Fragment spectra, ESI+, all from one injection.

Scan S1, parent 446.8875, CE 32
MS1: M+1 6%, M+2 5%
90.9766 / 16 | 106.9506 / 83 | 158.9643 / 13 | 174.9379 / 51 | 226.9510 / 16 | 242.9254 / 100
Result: Reads as inorganic or metal-containing ion. Elutes at 0.6 min.

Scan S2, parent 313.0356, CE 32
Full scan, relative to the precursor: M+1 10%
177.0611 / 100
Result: Reads as inorganic or metal-containing ion. This scan alone may not settle the call. Elutes at 0.5 min.

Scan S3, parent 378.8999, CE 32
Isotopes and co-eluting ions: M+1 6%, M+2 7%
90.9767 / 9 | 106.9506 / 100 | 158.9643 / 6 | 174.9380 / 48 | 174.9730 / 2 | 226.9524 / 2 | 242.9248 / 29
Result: Reads as inorganic or metal-containing ion. Elutes at 0.6 min.

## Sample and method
Source: Homo sapiens
Instrument: Thermo Q Exactive HF-X Orbitrap
Study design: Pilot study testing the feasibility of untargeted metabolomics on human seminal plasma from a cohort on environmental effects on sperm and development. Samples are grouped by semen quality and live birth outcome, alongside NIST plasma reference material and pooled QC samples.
Run type: standard
Material: NIST SRM 1950 blood plasma
Sample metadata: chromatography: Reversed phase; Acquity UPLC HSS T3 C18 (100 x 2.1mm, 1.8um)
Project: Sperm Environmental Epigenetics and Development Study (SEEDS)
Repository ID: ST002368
